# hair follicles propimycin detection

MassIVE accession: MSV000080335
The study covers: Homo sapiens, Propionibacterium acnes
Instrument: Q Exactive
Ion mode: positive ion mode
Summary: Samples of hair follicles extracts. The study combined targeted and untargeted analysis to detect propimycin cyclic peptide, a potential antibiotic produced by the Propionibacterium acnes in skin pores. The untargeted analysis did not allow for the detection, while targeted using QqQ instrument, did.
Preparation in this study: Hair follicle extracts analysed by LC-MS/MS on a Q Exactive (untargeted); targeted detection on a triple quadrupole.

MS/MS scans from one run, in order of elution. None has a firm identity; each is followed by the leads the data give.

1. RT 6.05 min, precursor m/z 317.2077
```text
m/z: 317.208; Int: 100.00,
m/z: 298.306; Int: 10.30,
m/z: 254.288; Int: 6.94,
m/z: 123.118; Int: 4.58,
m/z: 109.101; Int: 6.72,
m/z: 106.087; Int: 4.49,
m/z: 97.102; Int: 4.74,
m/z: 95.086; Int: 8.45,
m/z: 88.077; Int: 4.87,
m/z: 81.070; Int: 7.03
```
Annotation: Ion formula C18H30NaO3+; adduct and structure open. Another ion of the same compound would help confirm this.

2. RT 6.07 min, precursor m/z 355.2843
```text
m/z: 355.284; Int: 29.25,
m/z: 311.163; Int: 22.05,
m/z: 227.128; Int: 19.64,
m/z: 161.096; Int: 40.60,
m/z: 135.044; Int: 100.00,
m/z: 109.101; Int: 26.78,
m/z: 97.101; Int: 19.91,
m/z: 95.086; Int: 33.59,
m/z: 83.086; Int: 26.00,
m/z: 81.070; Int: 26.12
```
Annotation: Ion C21H39O4+, likely [M+H]+ of C21H38O4; structure open. Confidence 0.82.
Peak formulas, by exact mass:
- 81.070 = C6H9+
- 83.086 = C6H11+
- 95.086 = C7H11+
- 97.101 = C7H13+
- 109.101 = C8H13+
- 135.044 = C8H7O2+
- 161.096 = C11H13O+ (loss of C10H26O3)
- 227.128 = C12H19O4+ (loss of C9H20)
- 355.284 = precursor

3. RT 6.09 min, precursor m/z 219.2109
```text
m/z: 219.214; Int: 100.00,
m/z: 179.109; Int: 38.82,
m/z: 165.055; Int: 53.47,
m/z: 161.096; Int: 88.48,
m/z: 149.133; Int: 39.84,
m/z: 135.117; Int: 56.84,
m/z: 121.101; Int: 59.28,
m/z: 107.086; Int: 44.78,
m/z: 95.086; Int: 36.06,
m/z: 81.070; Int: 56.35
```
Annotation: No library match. Formula: undetermined. Small ions: 149.133 C11H17+, 107.086 C8H11+, 95.086 C7H11+, 81.070 C6H9+.

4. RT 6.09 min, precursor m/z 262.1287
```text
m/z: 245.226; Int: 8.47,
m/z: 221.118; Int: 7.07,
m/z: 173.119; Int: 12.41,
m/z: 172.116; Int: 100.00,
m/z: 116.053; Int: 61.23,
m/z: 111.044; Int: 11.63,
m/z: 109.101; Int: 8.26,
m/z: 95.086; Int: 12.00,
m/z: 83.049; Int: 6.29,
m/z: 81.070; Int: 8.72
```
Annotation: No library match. Formula: undetermined. Small ions: 95.086 C7H11+, 81.070 C6H9+.

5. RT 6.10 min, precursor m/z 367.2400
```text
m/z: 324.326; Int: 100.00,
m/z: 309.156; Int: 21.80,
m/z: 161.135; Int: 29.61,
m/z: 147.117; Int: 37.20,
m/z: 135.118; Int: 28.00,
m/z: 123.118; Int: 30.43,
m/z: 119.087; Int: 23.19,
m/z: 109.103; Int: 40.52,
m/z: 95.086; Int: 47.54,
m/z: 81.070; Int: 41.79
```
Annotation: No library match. Formula: undetermined. Small ions: 147.117 C11H15+, 95.086 C7H11+, 81.070 C6H9+.

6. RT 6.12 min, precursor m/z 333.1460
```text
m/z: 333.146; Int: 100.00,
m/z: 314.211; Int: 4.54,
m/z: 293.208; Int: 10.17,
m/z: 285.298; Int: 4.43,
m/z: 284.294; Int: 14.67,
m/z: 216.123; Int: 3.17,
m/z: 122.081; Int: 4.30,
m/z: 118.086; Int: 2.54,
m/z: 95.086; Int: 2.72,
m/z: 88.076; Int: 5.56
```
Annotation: Ion formula C20H22NaO3+; adduct and structure open. Another ion of the same compound would help confirm this.

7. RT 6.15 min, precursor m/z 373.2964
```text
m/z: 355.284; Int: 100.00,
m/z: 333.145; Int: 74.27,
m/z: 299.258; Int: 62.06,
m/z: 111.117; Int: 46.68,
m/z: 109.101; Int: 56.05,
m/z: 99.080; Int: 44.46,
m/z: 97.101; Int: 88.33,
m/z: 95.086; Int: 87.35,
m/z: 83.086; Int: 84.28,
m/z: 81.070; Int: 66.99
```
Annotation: Ion C21H41O5+, likely [M+H]+ of C21H40O5; structure open. Confidence 0.96.
Peak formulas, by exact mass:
- 81.070 = C6H9+
- 83.086 = C6H11+
- 95.086 = C7H11+
- 97.101 = C7H13+
- 99.080 = C6H11O+
- 109.101 = C8H13+
- 111.117 = C8H15+
- 299.258 = C18H35O3+ (loss of C3H6O2)
- 355.284 = C21H39O4+ (loss of H2O)

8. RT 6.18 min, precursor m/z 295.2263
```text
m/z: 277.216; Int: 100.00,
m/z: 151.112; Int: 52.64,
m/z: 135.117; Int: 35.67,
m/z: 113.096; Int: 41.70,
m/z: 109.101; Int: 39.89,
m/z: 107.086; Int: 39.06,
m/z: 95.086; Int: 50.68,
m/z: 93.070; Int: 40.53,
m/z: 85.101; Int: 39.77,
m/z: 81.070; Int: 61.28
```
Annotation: Ion C18H31O3+, likely [M+H]+ of C18H30O3; structure open. Confidence 0.78.
Peak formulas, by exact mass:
- 81.070 = C6H9+
- 85.101 = C6H13+
- 93.070 = C7H9+
- 95.086 = C7H11+
- 107.086 = C8H11+ (loss of C10H20O3)
- 109.101 = C8H13+ (loss of C10H18O3)
- 113.096 = C7H13O+ (loss of C11H18O2)
- 151.112 = C10H15O+ (loss of C8H16O2)
- 277.216 = C18H29O2+ (loss of H2O)
